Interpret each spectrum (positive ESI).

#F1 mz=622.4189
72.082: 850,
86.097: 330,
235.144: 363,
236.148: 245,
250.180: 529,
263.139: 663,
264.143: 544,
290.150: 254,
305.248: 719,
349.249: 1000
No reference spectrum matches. No formula scored well. Low-mass fragments fit 86.097 C5H12N+, 72.082 C4H10N+. Possible markers: 86.097 (leucine or isoleucine immonium). It comes off at 45.6 min.

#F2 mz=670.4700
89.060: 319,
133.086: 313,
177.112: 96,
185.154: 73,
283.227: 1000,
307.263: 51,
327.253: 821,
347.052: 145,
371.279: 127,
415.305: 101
Best ion formula, uncertain: C33H68NO12+. (p = 0.51). It comes off at 45.7 min.
Peak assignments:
89.060 = C4H9O2+
133.086 = C6H13O3+
177.112 = C8H17O4+
185.154 = C11H21O2+
283.227 = C17H31O3+
307.263 = C20H35O2+
327.253 = C19H35O4+

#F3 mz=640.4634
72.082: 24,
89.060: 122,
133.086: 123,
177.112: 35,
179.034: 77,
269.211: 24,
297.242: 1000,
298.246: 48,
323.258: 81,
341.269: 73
Likely formula C32H62O11 ([M+NH4]+, ion C32H66NO11+). (p = 0.89). It comes off at 45.7 min.
Peak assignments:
89.060 = C4H9O2+
133.086 = C6H13O3+
179.034 = C9H7O4+
297.242 = C18H33O3+
323.258 = C20H35O3+
341.269 = C20H37O4+

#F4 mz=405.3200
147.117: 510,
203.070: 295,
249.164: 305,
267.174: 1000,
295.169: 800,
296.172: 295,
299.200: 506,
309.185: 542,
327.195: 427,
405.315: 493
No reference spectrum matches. No formula scored well. Low-mass fragments fit 147.117 C11H15+. It comes off at 45.7 min.

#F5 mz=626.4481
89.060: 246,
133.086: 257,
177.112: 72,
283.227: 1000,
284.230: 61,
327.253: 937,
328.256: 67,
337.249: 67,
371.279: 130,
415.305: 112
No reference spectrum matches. No formula scored well. Low-mass fragments fit 89.060 C4H9O2+. Possible markers: 89.060 (polyethylene glycol unit). It comes off at 45.7 min.

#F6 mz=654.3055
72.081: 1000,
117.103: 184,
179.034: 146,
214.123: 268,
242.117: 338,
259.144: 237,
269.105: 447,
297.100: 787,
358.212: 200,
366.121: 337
Best ion formula, uncertain: C34H45ClN5O6+. (p = 0.59). It comes off at 46.0 min.
Peak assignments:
72.081 = C4H10N+
117.103 = C5H13N2O+
214.123 = C14H16NO+
259.144 = C15H19N2O2+

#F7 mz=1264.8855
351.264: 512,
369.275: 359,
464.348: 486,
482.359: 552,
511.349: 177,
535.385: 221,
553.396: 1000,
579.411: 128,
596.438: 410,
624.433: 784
Composition C64H118N11O14+; not identified further. Another ion of the same compound would help confirm this. Much of the strong signal is not assigned to this ion. It comes off at 46.1 min.

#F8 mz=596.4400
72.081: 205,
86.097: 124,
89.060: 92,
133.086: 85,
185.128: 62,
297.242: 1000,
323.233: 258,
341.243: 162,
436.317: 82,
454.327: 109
Best ion formula, uncertain: C30H62NO10+. Another ion of the same compound would help confirm this. (p = 0.52). It comes off at 46.1 min.
Peak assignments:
72.081 = C4H10N+
86.097 = C5H12N+
89.060 = C4H9O2+
133.086 = C6H13O3+
297.242 = C18H33O3+

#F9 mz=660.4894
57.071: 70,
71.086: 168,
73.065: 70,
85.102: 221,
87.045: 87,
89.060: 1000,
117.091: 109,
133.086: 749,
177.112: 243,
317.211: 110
[M+NH4]+ of C32H66O12; a weak lead is CCCCCCCCCCOCCOCCOCCOCCOCCOCCOCCOCCOCCOCCOCCO or something close to it. Likely class: Organooxygen compounds. (p = 0.60). It comes off at 46.2 min.
Structure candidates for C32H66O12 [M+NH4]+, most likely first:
CCCCCCCCCCOCCOCCOCCOCCOCCOCCOCCOCCOCCOCCOCCO, p=0.60
other, p=0.40
Peak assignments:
57.071 = C4H9+
71.086 = C5H11+
73.065 = C4H9O+
85.102 = C6H13+
87.045 = C4H7O2+
89.060 = C4H9O2+
117.091 = C6H13O2+
133.086 = C6H13O3+
177.112 = C8H17O4+
317.211 = C20H29O3+

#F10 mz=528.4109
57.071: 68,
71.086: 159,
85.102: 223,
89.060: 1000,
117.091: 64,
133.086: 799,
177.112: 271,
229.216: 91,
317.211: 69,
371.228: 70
[M+NH4]+ of C26H54O9; probably CCCCCCCCCCOCCOCCOCCOCCOCCOCCOCCOCCO or a near isomer. Likely class: Organooxygen compounds. (p = 0.71). It comes off at 46.2 min.
Structure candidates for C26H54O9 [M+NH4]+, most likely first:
CCCCCCCCCCOCCOCCOCCOCCOCCOCCOCCOCCO, p=0.71
other, p=0.29
Peak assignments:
57.071 = C4H9+
71.086 = C5H11+
85.102 = C6H13+
89.060 = C4H9O2+
117.091 = C6H13O2+
133.086 = C6H13O3+
177.112 = C8H17O4+
229.216 = C14H29O2+
371.228 = C16H35O9+

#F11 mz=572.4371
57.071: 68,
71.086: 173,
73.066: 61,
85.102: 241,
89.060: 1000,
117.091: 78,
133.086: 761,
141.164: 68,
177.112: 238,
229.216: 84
[M+NH4]+ of C28H58O10; a weak lead is CCCCCCCCCCOCCOCCOCCOCCOCCOCCOCCOCCOCCO or something close to it. Likely class: Organooxygen compounds. (p = 0.54). It comes off at 46.3 min.
Structure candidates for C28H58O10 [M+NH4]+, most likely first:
CCCCCCCCCCOCCOCCOCCOCCOCCOCCOCCOCCOCCO, p=0.54
CC(C)CCCCCCCOCCOCCOCCOCCOCCOCCOCCOCCOCCO, p=0.04
other, p=0.42
Peak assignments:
57.071 = C4H9+
71.086 = C5H11+
73.066 = C4H9O+
85.102 = C6H13+
89.060 = C4H9O2+
117.091 = C6H13O2+
133.086 = C6H13O3+
141.164 = C10H21+
177.112 = C8H17O4+
229.216 = C14H29O2+

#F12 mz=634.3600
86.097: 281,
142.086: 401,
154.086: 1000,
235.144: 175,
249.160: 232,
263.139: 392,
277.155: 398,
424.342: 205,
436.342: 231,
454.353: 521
Likely formula C35H47N5O6 ([M+H]+, ion C35H48N5O6+). Likely class: Carboxylic acids and derivatives. This scan alone may not settle the call. (p = 0.82). It comes off at 46.3 min.
Peak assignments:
86.097 = C5H12N+
142.086 = C7H12NO2+
154.086 = C8H12NO2+
235.144 = C13H19N2O2+
249.160 = C14H21N2O2+
263.139 = C14H19N2O3+
277.155 = C15H21N2O3+

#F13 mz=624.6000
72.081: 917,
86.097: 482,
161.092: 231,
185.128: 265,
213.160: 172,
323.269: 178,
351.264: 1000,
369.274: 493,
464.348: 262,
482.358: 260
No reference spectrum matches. No formula scored well. Low-mass fragments fit 161.092 C6H13N2O3+, 86.097 C5H12N+, 72.081 C4H10N+. Possible markers: 86.097 (leucine or isoleucine immonium). It comes off at 46.3 min.

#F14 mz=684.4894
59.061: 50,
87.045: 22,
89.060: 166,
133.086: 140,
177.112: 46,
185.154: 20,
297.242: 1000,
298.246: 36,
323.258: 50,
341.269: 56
Likely formula C34H66O12 ([M+NH4]+, ion C34H70NO12+). (p = 0.86). It comes off at 46.4 min.
Peak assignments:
89.060 = C4H9O2+
133.086 = C6H13O3+
177.112 = C8H17O4+
297.242 = C18H33O3+
323.258 = C20H35O3+
341.269 = C20H37O4+

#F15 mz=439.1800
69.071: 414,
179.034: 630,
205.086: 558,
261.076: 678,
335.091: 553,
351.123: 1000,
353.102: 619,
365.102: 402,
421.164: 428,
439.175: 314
Likely metal adduct ion. (p = 0.59). It comes off at 46.4 min.

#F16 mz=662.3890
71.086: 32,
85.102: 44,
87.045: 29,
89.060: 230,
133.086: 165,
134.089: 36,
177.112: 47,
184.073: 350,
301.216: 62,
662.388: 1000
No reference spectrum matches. No formula scored well. Low-mass fragments fit 89.060 C4H9O2+, 87.045 C4H7O2+, 85.102 C6H13+, 71.086 C5H11+. Possible markers: 89.060 (polyethylene glycol unit). It comes off at 46.5 min.

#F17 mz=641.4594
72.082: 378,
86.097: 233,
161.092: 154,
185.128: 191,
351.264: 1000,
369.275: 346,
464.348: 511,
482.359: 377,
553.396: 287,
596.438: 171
Likely formula C32H57N5O7 ([M+NH4]+, ion C32H61N6O7+). Likely class: Peptidomimetics. (p = 1.00). It comes off at 46.5 min.
Structure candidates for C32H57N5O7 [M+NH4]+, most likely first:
emericellamide F, CCCCCCCCC(C)C1CC(=O)NCC(=O)NC(C(C)C)C(=O)NC(CC(C)C)C(=O)NC(C)C(=O)NC(C)C(=O)O1, p=0.07
emericellamide E, CCCCCCCCCC1OC(=O)C(C)NC(=O)C(C)NC(=O)C(CC(C)C)NC(=O)C(C(C)C)NC(=O)CNC(=O)C1C, p=0.03
other, p=0.90
Peak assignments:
72.082 = C4H10N+
86.097 = C5H12N+
161.092 = C6H13N2O3+
185.128 = C9H17N2O2+
369.275 = C20H37N2O4+
553.396 = C29H53N4O6+ (C3H8N2O lost)
596.438 = C31H58N5O6+ (CH3NO lost)

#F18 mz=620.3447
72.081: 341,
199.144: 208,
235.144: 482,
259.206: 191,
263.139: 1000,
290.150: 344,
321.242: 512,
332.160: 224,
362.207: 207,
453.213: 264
Likely formula C34H45N5O6 ([M+H]+, ion C34H46N5O6+). Likely class: Carboxylic acids and derivatives. (p = 0.81). It comes off at 46.5 min.
Structure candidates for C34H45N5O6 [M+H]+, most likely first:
C=CC(C)(C)Nc1ccccc1C(=O)CC1NC(=O)C(C(C)C)NC(=O)C(C(C)C)NC(=O)C(Cc2ccc(O)cc2)NC1=O (in silico), p=0.12
other, p=0.88
Peak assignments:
72.081 = C4H10N+
199.144 = C10H19N2O2+
235.144 = C13H19N2O2+
259.206 = C18H27O+
263.139 = C14H19N2O3+
290.150 = C15H20N3O3+
321.242 = C20H33O3+
332.160 = C17H22N3O4+
362.207 = C19H28N3O4+
453.213 = C24H29N4O5+

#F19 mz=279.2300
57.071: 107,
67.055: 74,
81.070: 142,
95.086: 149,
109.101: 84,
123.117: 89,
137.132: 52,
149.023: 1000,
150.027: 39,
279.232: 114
Best ion formula, uncertain: C18H31O2+. Much of the strong signal is not assigned to this ion. It comes off at 46.6 min.

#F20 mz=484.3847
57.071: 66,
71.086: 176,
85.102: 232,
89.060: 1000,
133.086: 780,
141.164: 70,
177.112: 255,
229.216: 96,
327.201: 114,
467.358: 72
[M+NH4]+ of C24H50O8; a weak lead is CCCCCCCCCCOCCOCCOCCOCCOCCOCCOCCO or something close to it. Likely class: Organooxygen compounds. (p = 0.68). It comes off at 46.7 min.
Structure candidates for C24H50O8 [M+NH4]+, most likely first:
CCCCCCCCCCOCCOCCOCCOCCOCCOCCOCCO, p=0.68
other, p=0.32
Peak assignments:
57.071 = C4H9+
71.086 = C5H11+
85.102 = C6H13+
89.060 = C4H9O2+
133.086 = C6H13O3+
141.164 = C10H21+
177.112 = C8H17O4+
229.216 = C14H29O2+
327.201 = C14H31O8+
467.358 = C24H51O8+ (NH3 lost)

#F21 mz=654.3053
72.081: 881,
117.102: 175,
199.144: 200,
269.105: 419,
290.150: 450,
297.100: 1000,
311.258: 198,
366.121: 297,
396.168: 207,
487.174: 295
Best ion formula, uncertain: C34H45ClN5O6+. (p = 0.59). It comes off at 46.8 min.
Peak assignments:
72.081 = C4H10N+
117.102 = C5H13N2O+
199.144 = C10H19N2O2+
290.150 = C15H20N3O3+
311.258 = C19H35O3+
487.174 = C24H28ClN4O5+

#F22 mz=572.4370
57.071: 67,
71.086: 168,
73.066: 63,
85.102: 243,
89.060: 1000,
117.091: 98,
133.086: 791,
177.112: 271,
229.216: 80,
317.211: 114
[M+NH4]+ of C28H58O10; a weak lead is CCCCCCCCCCOCCOCCOCCOCCOCCOCCOCCOCCOCCO or something close to it. Likely class: Organooxygen compounds. (p = 0.52). It comes off at 46.8 min.
Structure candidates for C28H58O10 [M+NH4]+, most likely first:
CCCCCCCCCCOCCOCCOCCOCCOCCOCCOCCOCCOCCO, p=0.52
CC(C)CCCCCCCOCCOCCOCCOCCOCCOCCOCCOCCOCCO, p=0.04
other, p=0.44
Peak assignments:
57.071 = C4H9+
71.086 = C5H11+
73.066 = C4H9O+
85.102 = C6H13+
89.060 = C4H9O2+
117.091 = C6H13O2+
133.086 = C6H13O3+
177.112 = C8H17O4+
229.216 = C14H29O2+

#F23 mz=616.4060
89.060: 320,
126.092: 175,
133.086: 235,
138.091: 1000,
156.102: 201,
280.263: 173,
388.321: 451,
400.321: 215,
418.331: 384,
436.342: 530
Likely formula C32H57NO10 ([M+H]+, ion C32H58NO10+). (p = 0.84). It comes off at 46.9 min.
Peak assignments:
89.060 = C4H9O2+
126.092 = C7H12NO+
133.086 = C6H13O3+
138.091 = C8H12NO+
156.102 = C8H14NO2+
280.263 = C18H34NO+
388.321 = C25H42NO2+
418.331 = C26H44NO3+
436.342 = C26H46NO4+

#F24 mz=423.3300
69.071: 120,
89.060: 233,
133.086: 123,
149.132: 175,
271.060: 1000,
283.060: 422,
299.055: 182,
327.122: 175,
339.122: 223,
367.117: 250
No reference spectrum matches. No formula scored well. Low-mass fragments fit 149.132 C11H17+, 89.060 C4H9O2+, 69.071 C5H9+. Possible markers: 89.060 (polyethylene glycol unit). It comes off at 46.9 min.

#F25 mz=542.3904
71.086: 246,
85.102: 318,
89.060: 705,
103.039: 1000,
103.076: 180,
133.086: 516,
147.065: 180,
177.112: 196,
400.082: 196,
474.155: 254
[M+NH4]+ of C26H52O10; a weak lead is CCCCCCCCCCOCCOCCOCCOCCOCCOCCOCCOCC(=O)O or something close to it. Likely class: Carboxylic acids and derivatives. (p = 0.67). It comes off at 47.0 min.
Structure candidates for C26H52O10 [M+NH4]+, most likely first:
CCCCCCCCCCOCCOCCOCCOCCOCCOCCOCCOCC(=O)O, p=0.67
other, p=0.33
Peak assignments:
71.086 = C5H11+
85.102 = C6H13+
89.060 = C4H9O2+
103.039 = C4H7O3+
103.076 = C5H11O2+
133.086 = C6H13O3+
147.065 = C6H11O4+
177.112 = C8H17O4+

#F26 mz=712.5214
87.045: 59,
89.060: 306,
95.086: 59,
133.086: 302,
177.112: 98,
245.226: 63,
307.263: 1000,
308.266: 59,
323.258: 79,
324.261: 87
Likely formula C36H70O12 ([M+NH4]+, ion C36H74NO12+). Likely class: Fatty Acyls. (p = 0.82). It comes off at 47.0 min.
Structure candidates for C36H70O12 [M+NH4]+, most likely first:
CCCCCCC(O)CC=CCCCCCCCC(=O)OCCOCCOCCOCCOCCOCCOCCOCCOCCO (in silico), p=0.10
other, p=0.90
Peak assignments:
87.045 = C4H7O2+
89.060 = C4H9O2+
95.086 = C7H11+
133.086 = C6H13O3+
177.112 = C8H17O4+
245.226 = C18H29+
307.263 = C20H35O2+
323.258 = C20H35O3+

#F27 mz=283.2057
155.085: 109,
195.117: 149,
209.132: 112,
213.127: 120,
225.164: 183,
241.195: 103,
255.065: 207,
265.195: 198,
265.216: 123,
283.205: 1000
Composition C20H27O+; not identified further. (p = 1.00). It comes off at 47.0 min.
Peak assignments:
155.085 = C12H11+
195.117 = C15H15+ (C5H12O lost)
209.132 = C16H17+ (C4H10O lost)
213.127 = C15H17O+ (C5H10 lost)
225.164 = C17H21+ (C3H6O lost)
241.195 = C18H25+ (C2H2O lost)
265.195 = C20H25+ (H2O lost)
283.205 = C20H27O+ precursor

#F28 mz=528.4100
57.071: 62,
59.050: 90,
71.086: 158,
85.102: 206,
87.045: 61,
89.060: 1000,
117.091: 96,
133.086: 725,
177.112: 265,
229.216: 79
[M+NH4]+ of C26H54O9; probably CCCCCCCCCCOCCOCCOCCOCCOCCOCCOCCOCCO or a near isomer. Likely class: Organooxygen compounds. (p = 0.70). It comes off at 47.0 min.
Structure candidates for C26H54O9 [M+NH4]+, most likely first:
CCCCCCCCCCOCCOCCOCCOCCOCCOCCOCCOCCO, p=0.70
other, p=0.30
Peak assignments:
57.071 = C4H9+
59.050 = C3H7O+
71.086 = C5H11+
85.102 = C6H13+
87.045 = C4H7O2+
89.060 = C4H9O2+
117.091 = C6H13O2+
133.086 = C6H13O3+
177.112 = C8H17O4+
229.216 = C14H29O2+

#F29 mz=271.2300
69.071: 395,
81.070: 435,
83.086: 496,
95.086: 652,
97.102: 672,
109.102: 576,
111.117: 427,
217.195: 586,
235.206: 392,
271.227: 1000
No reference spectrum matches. No formula scored well. Low-mass fragments fit 69.071 C5H9+. It comes off at 47.0 min.

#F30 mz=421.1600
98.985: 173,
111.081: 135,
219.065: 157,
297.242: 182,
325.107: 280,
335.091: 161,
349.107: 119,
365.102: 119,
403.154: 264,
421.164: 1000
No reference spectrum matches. No formula scored well. Low-mass fragments fit 111.081 C7H11O+. It comes off at 47.1 min.

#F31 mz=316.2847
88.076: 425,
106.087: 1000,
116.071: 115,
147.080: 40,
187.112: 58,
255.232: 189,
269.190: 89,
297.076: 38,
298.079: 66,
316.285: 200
[M+H]+ of C18H37NO3; probably N,N-bis(2-hydroxyethyl)tetradecanamide, CCCCCCCCCCCCCC(=O)N(CCO)CCO or a near isomer. Likely class: Fatty Acyls. (p = 0.71). It comes off at 47.1 min.
Structure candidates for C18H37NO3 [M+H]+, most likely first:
N,N-bis(2-hydroxyethyl)tetradecanamide, CCCCCCCCCCCCCC(=O)N(CCO)CCO, p=0.71
other, p=0.29
Peak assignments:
88.076 = C4H10NO+
106.087 = C4H12NO2+
116.071 = C5H10NO2+
255.232 = C16H31O2+ (C2H7NO lost)
316.285 = C18H38NO3+ precursor

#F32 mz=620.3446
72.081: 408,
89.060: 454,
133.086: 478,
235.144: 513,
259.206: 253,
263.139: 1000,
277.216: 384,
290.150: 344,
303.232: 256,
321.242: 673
Likely formula C34H45N5O6 ([M+H]+, ion C34H46N5O6+). Likely class: Carboxylic acids and derivatives. (p = 0.79). It comes off at 47.1 min.
Structure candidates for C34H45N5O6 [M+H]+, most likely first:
C=CC(C)(C)Nc1ccccc1C(=O)CC1NC(=O)C(C(C)C)NC(=O)C(C(C)C)NC(=O)C(Cc2ccc(O)cc2)NC1=O (in silico), p=0.12
other, p=0.88
Peak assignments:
72.081 = C4H10N+
235.144 = C13H19N2O2+
259.206 = C18H27O+
263.139 = C14H19N2O3+
277.216 = C18H29O2+
290.150 = C15H20N3O3+
303.232 = C20H31O2+
321.242 = C20H33O3+

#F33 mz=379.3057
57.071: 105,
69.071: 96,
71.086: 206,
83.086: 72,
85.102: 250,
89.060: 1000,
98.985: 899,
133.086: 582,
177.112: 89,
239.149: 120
[M+H]+ of C20H42O6; a weak lead is 2-[2-[2-[2-(2-decoxyethoxy)ethoxy]ethoxy]ethoxy]ethanol, CCCCCCCCCCOCCOCCOCCOCCOCCO or something close to it. Likely class: Organooxygen compounds. (p = 0.59). It comes off at 47.2 min.
Structure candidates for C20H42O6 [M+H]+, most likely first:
2-[2-[2-[2-(2-decoxyethoxy)ethoxy]ethoxy]ethoxy]ethanol, CCCCCCCCCCOCCOCCOCCOCCOCCO, p=0.59
CCCCCCC(C)CCOCCOCCOCCOCCOCCO, p=0.03
other, p=0.38
Peak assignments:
57.071 = C4H9+
69.071 = C5H9+
71.086 = C5H11+
83.086 = C6H11+
85.102 = C6H13+
89.060 = C4H9O2+
133.086 = C6H13O3+
177.112 = C8H17O4+
239.149 = C10H23O6+

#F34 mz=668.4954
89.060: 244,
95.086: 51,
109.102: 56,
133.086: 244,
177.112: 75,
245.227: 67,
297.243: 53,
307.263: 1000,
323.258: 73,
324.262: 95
Likely formula C34H66O11 ([M+NH4]+, ion C34H70NO11+). (p = 0.71). It comes off at 47.2 min.
Structure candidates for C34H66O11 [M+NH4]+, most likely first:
CCCCCCC(O)CC=CCCCCCCCC(=O)OCCOCCOCCOCCOCCOCCOCCOCCO (in silico), p=0.12
other, p=0.88
Peak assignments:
89.060 = C4H9O2+
95.086 = C7H11+
109.102 = C8H13+
133.086 = C6H13O3+
177.112 = C8H17O4+
245.227 = C18H29+
297.243 = C18H33O3+
307.263 = C20H35O2+
323.258 = C20H35O3+

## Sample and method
Organism or sample type: Aspergillus nidulans
MS platform: Q Exactive
Preparation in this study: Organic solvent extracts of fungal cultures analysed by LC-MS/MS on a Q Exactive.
Genotype: wild type
Extract: organic solvent extract
Strain: FGSC A4
Title: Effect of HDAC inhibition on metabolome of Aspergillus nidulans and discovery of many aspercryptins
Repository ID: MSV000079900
